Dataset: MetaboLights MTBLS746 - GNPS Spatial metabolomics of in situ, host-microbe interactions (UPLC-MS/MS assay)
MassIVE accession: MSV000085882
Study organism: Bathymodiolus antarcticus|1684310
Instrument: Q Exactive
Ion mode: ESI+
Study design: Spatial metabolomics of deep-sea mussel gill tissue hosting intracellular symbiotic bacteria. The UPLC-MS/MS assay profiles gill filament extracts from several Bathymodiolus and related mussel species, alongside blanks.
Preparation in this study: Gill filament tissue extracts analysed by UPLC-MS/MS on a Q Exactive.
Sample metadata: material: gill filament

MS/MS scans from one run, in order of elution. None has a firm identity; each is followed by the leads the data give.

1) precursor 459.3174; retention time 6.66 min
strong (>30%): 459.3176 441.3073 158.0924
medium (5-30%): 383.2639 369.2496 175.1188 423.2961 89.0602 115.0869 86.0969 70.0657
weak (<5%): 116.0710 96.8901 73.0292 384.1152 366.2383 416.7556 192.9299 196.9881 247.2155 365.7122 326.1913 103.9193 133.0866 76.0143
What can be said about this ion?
Best ion formula, uncertain: C22H43N4O6+.
Fragment ions: 459.3176 = C22H43N4O6+ precursor; 441.3073 = C22H41N4O5+ (loss of H2O); 369.2496 = C18H33N4O4+ (loss of C4H10O2); 175.1188 = C6H15N4O2+; 158.0924 = C6H12N3O2+; 116.0710 = C5H10NO2+; 115.0869 = C5H11N2O+; 86.0969 = C5H12N+; 73.0292 = C3H5O2+; 70.0657 = C4H8N+

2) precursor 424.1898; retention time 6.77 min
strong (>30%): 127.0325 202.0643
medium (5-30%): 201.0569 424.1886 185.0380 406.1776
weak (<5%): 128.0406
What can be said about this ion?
Candidate ion formulas, none certain: C20H30N3O5S+, score 0.68. If right, neutral C20H29N3O5S, [M+H]+. Assuming C20H30N3O5S+: main product ions: 202.0643 C7H12N3O2S+, 185.0380 C7H9N2O2S+, 127.0325 C5H7N2S+.

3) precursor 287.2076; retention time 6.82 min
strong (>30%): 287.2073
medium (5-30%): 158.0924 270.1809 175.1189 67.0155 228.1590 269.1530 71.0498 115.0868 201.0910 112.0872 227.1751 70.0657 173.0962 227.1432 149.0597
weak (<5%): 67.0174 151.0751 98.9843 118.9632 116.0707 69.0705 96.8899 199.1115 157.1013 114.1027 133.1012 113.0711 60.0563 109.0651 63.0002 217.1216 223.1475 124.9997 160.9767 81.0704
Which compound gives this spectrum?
Likely formula C13H26N4O3 ([M+H]+, ion C13H27N4O3+).
Fragment ions: 287.2073 = C13H27N4O3+ precursor; 227.1751 = C12H23N2O2+ (loss of CH4N2O); 175.1189 = C6H15N4O2+ (loss of C7H12O); 158.0924 = C6H12N3O2+ (loss of C7H15NO); 151.0751 = C9H11O2+ (loss of C4H16N4O); 149.0597 = C9H9O2+ (loss of C4H18N4O); 133.1012 = C10H13+ (loss of C3H14N4O3); 116.0707 = C5H10NO2+ (loss of C8H17N3O); 115.0868 = C5H11N2O+ (loss of C8H16N2O2); 114.1027 = C5H12N3+ (loss of C8H15NO3); 113.0711 = C5H9N2O+ (loss of C8H18N2O2); 112.0872 = C5H10N3+ (loss of C8H17NO3); 109.0651 = C7H9O+ (loss of C6H18N4O2); 81.0704 = C6H9+; 71.0498 = C4H7O+; 70.0657 = C4H8N+; 69.0705 = C5H9+; 67.0174 = C4H3O+
Structure candidates for C13H26N4O3 [M+H]+, most likely first: CCCCCCC(=O)NC(CCCNC(=N)N)C(=O)O (in silico) (0.11); something else (0.89)

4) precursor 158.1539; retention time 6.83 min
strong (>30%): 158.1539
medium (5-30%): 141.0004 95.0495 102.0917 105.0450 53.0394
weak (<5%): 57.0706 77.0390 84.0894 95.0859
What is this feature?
Likely formula C9H19NO ([M+H]+, ion C9H20NO+).

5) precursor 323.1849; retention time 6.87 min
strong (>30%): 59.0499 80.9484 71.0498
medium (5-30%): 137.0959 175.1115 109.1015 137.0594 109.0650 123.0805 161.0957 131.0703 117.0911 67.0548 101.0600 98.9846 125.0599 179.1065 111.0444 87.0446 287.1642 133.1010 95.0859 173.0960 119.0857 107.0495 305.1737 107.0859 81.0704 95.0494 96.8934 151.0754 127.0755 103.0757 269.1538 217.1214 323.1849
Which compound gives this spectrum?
Likely formula C18H26O5 ([M+H]+, ion C18H27O5+).
Fragment ions: 323.1849 = C18H27O5+ precursor; 287.1642 = C18H23O3+ (loss of 2 H2O); 269.1538 = C18H21O2+ (loss of 3 H2O); 179.1065 = C11H15O2+ (loss of C7H12O3); 175.1115 = C12H15O+ (loss of C6H12O4); 173.0960 = C12H13O+ (loss of C6H14O4); 161.0957 = C11H13O+ (loss of C7H14O4); 151.0754 = C9H11O2+ (loss of C9H16O3); 137.0959 = C9H13O+ (loss of C9H14O4); 137.0594 = C8H9O2+ (loss of C10H18O3); 133.1010 = C10H13+ (loss of C8H14O5); 131.0703 = C6H11O3+ (loss of C12H16O2); 127.0755 = C7H11O2+ (loss of C11H16O3); 125.0599 = C7H9O2+ (loss of C11H18O3); 123.0805 = C8H11O+; 119.0857 = C9H11+; 117.0911 = C6H13O2+; 111.0444 = C6H7O2+; 109.1015 = C8H13+; 109.0650 = C7H9O+; 107.0859 = C8H11+; 107.0495 = C7H7O+; 103.0757 = C5H11O2+; 101.0600 = C5H9O2+; 95.0859 = C7H11+; 95.0494 = C6H7O+; 87.0446 = C4H7O2+; 81.0704 = C6H9+; 71.0498 = C4H7O+; 67.0548 = C5H7+; 59.0499 = C3H7O+

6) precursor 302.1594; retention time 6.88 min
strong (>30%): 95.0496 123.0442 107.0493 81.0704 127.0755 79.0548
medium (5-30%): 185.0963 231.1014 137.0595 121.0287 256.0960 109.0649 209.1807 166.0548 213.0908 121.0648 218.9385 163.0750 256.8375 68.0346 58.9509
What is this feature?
Likely formula C14H20O6 ([M+NH4]+, ion C14H24NO6+).
Fragment ions: 231.1014 = C14H15O3+ (loss of H9NO3); 213.0908 = C14H13O2+ (loss of H11NO4); 185.0963 = C13H13O+ (loss of CH11NO5); 163.0750 = C10H11O2+ (loss of C4H13NO4); 137.0595 = C8H9O2+ (loss of C6H15NO4); 127.0755 = C7H11O2+ (loss of C7H13NO4); 123.0442 = C7H7O2+ (loss of C7H17NO4); 121.0648 = C8H9O+ (loss of C6H15NO5); 121.0287 = C7H5O2+ (loss of C7H19NO4); 109.0649 = C7H9O+ (loss of C7H15NO5); 107.0493 = C7H7O+ (loss of C7H17NO5); 95.0496 = C6H7O+; 81.0704 = C6H9+; 79.0548 = C6H7+

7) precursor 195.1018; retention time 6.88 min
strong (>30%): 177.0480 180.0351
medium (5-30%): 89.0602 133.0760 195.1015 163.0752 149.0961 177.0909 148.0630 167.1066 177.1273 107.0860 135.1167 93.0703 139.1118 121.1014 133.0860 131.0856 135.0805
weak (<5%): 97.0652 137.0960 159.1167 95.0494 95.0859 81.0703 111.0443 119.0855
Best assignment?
Best ion formula, uncertain: C11H15O3+. Some main peaks are unassigned, so the spectrum may be mixed.

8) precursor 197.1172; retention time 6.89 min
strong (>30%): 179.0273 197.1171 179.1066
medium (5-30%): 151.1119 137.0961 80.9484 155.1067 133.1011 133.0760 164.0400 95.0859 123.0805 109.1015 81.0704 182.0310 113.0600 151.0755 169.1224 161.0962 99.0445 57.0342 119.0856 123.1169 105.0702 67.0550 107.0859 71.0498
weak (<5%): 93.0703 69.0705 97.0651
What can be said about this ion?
Ion formula C11H17O3+; adduct and structure open.

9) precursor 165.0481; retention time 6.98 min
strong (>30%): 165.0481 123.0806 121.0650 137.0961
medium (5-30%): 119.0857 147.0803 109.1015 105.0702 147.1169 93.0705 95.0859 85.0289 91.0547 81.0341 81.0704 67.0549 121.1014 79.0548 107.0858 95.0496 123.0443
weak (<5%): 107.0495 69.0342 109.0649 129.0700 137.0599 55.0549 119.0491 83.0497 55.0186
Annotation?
By mass alone: 129.0700 C10H9+, 105.0702 C8H9+, 91.0547 C7H7+, 79.0548 C6H7+.

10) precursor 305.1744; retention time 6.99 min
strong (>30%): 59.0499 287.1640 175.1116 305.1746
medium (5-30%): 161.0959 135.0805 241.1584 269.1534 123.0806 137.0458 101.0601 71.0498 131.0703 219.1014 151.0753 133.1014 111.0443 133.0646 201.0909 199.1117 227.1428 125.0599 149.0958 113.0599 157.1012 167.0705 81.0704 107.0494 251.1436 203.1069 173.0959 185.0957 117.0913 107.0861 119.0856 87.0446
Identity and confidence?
Likely formula C18H24O4 ([M+H]+, ion C18H25O4+).
Fragment ions: 305.1746 = C18H25O4+ precursor; 287.1640 = C18H23O3+ (loss of H2O); 269.1534 = C18H21O2+ (loss of 2 H2O); 251.1436 = C18H19O+ (loss of 3 H2O); 241.1584 = C17H21O+ (loss of CH2O2 + H2O); 227.1428 = C16H19O+ (loss of C2H6O3); 219.1014 = C13H15O3+ (loss of C5H10O); 203.1069 = C13H15O2+ (loss of C5H10O2); 201.0909 = C13H13O2+ (loss of C5H12O2); 199.1117 = C14H15O+ (loss of C4H10O3); 185.0957 = C13H13O+ (loss of C5H12O3); 175.1116 = C12H15O+ (loss of C6H10O3); 173.0959 = C12H13O+ (loss of C6H12O3); 167.0705 = C9H11O3+ (loss of C9H14O); 161.0959 = C11H13O+ (loss of C7H12O3); 157.1012 = C12H13+ (loss of C6H12O4); 151.0753 = C9H11O2+ (loss of C9H14O2); 149.0958 = C10H13O+ (loss of C8H12O3); 135.0805 = C9H11O+ (loss of C9H14O3); 133.1014 = C10H13+ (loss of C8H12O4); 133.0646 = C9H9O+ (loss of C9H16O3); 131.0703 = C6H11O3+ (loss of C12H14O); 125.0599 = C7H9O2+ (loss of C11H16O2); 123.0806 = C8H11O+ (loss of C10H14O3); 119.0856 = C9H11+ (loss of C9H14O4); 117.0913 = C6H13O2+ (loss of C12H12O2); 113.0599 = C6H9O2+ (loss of C12H16O2); 111.0443 = C6H7O2+ (loss of C12H18O2); 107.0861 = C8H11+ (loss of C10H14O4); 107.0494 = C7H7O+ (loss of C11H18O3); 101.0601 = C5H9O2+; 87.0446 = C4H7O2+; 81.0704 = C6H9+; 71.0498 = C4H7O+; 59.0499 = C3H7O+
Structure candidates for C18H24O4 [M+H]+, most likely first: CC(C=CC1(O)C(C)=C(C2CC2)C(=O)CC1(C)C)=CC(=O)O (0.24); C=CCC1=C(C)C(O)(C=CC(C)=CC(=O)O)C(C)(C)CC1=O (0.13); something else (0.63)

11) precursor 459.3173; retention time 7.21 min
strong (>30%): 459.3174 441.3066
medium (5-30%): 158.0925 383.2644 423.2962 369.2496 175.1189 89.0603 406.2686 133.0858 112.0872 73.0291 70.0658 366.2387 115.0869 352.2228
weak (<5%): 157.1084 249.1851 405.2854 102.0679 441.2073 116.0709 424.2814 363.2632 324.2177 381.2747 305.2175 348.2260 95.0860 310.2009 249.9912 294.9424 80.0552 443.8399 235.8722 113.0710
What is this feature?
Best ion formula, uncertain: C22H43N4O6+.
Fragment ions: 459.3174 = C22H43N4O6+ precursor; 424.2814 = C22H38N3O5+ (loss of H2O + NH3); 381.2747 = C21H37N2O4+ (loss of CH6N2O2); 369.2496 = C18H33N4O4+ (loss of C4H10O2); 366.2387 = C19H32N3O4+ (loss of C3H11NO2); 324.2177 = C18H30NO4+ (loss of C4H13N3O2); 249.1851 = C16H25O2+; 175.1189 = C6H15N4O2+; 158.0925 = C6H12N3O2+; 157.1084 = C6H13N4O+; 116.0709 = C5H10NO2+; 115.0869 = C5H11N2O+; 112.0872 = C5H10N3+; 73.0291 = C3H5O2+; 70.0658 = C4H8N+

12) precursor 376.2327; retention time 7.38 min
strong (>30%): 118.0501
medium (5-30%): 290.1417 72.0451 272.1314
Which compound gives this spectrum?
Best ion formula, uncertain: C18H34NO7+.
Fragment ions: 118.0501 = C4H8NO3+; 72.0451 = C3H6NO+

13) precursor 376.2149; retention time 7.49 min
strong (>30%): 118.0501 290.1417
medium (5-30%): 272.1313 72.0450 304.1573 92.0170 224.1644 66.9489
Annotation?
By mass alone: 118.0501 C4H8NO3+, 72.0450 C3H6NO+.

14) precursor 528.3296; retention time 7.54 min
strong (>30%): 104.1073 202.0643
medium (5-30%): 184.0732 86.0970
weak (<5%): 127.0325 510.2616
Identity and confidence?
Tentatively the lipid LPC 16:0;O2 (C24H50NO9P, [M+H]+).
Fragment ions: 184.0732 = C5H15NO4P+; 104.1073 = C5H14NO+; 86.0970 = C5H12N+

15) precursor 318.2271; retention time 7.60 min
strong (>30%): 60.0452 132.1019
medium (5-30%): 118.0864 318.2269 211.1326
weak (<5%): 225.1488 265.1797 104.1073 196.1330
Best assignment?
By mass alone: 132.1019 C6H14NO2+, 118.0864 C5H12NO2+.
